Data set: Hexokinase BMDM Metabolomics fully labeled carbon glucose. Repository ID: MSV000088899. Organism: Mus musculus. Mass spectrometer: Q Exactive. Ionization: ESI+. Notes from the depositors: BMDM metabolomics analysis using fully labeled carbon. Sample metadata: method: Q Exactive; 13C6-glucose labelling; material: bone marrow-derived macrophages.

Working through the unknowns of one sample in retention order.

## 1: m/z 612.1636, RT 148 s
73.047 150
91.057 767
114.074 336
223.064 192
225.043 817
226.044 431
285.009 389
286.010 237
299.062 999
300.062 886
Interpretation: Likely siloxane background ion. Estimated probability 0.95.

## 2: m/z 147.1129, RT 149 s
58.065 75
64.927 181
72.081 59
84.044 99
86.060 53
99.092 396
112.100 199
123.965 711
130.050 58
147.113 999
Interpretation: The ion is C6H15N2O2+.

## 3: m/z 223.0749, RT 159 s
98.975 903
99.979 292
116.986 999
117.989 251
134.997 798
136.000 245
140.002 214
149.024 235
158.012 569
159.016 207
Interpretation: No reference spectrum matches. No formula scored well.

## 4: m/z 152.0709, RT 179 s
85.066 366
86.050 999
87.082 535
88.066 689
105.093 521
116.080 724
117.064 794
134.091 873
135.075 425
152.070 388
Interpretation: Tentative composition C8H10NO2+. Much of the strong signal is not assigned to this ion.

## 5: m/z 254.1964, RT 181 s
69.070 66 C5H9+ (loss of C6H19NO5)
73.065 69 C4H9O+ (piece *COCCC)
87.044 95 C4H7O2+ (loss of C7H21NO3)
87.080 230 C5H11O+ (piece *CCOCCC)
89.060 999 C4H9O2+ (piece *CCOCCO)
103.039 138 C4H7O3+ (loss of C7H21NO2)
107.070 30
131.070 65 C6H11O3+ (loss of C5H17NO2)
131.107 87 C7H15O2+ (piece *CCOCCOCCC)
133.086 150 C6H13O3+ (piece *CCOCCOCCO)
Interpretation: [M+NH4]+ of C11H24O5, probably 2-[2-[2-(2-propoxyethoxy)ethoxy]ethoxy]ethanol, CCCOCCOCCOCCOCCO. Likely class: Organooxygen compounds. Estimated probability 0.72.
Ranked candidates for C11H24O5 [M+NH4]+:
- 2-[2-[2-(2-propoxyethoxy)ethoxy]ethoxy]ethanol, CCCOCCOCCOCCOCCO, p=72%
- other, p=28%

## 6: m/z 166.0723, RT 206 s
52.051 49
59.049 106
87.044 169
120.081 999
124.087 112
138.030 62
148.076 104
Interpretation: Tentative composition C6H8N5O+. Much of the strong signal is not assigned to this ion.

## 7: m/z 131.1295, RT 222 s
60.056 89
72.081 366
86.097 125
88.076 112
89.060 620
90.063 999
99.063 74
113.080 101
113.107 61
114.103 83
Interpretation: The ion is C5H15N4+.

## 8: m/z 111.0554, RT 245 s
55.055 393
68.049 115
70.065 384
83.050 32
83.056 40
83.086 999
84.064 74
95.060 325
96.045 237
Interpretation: Ion C5H7N2O+, likely [M+H]+ of C5H6N2O; structure open. Much of the strong signal is not assigned to this ion.

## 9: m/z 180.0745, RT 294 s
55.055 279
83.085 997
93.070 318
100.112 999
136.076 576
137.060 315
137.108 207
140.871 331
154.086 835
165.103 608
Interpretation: Tentative composition C6H11N3NaO2+. Another ion of the same compound would help confirm this. Much of the strong signal is not assigned to this ion.

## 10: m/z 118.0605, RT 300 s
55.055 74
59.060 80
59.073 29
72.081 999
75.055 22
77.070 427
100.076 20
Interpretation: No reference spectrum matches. No formula scored well.

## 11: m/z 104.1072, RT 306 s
56.050 66 C3H6N+ (loss of C2H8O)
58.066 893 C3H8N+ (loss of C2H6O)
60.081 142 C3H10N+ (loss of C2H4O)
63.044 44
69.033 54
86.060 181
87.044 223
87.063 76
104.107 999 C5H14NO+ (precursor)
Interpretation: [M]+ of C5H14NO; probably Choline, C[N+](C)(C)CCO or a near isomer. Likely class: Organonitrogen compounds. Estimated probability 0.79.
Ranked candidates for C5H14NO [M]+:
- Choline, C[N+](C)(C)CCO, p=47%
- other, p=53%

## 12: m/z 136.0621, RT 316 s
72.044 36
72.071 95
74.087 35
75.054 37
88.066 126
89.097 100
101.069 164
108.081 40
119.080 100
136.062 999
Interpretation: Tentative composition C5H6N5+.

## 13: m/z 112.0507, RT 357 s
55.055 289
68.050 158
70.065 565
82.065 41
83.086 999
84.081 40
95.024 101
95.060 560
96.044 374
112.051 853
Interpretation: Ion C4H6N3O+, likely [M+H]+ of C4H5N3O; structure open.

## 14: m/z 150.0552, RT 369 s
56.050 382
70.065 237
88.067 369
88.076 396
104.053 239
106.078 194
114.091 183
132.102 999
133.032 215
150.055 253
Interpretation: Tentative composition C8H8NO2+.

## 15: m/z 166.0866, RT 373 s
68.958 36
73.065 68 C4H9O+ (loss of C5H3NO)
87.044 305 C4H7O2+ (loss of C5H5N)
103.055 40
107.049 53 C7H7O+ (loss of C2H5NO)
120.081 999 C8H10N+ (loss of CH2O2)
124.087 165
136.892 43
148.076 92 C9H10NO+ (loss of H2O)
166.087 141 C9H12NO2+ (precursor)
Interpretation: [M+H]+ of C9H11NO2; a weak lead is Phenylalanine, NC(Cc1ccccc1)C(=O)O or something close to it. Estimated probability 0.70.
Ranked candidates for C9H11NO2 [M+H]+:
- Phenylalanine, NC(Cc1ccccc1)C(=O)O, p=45%
- other, p=55%
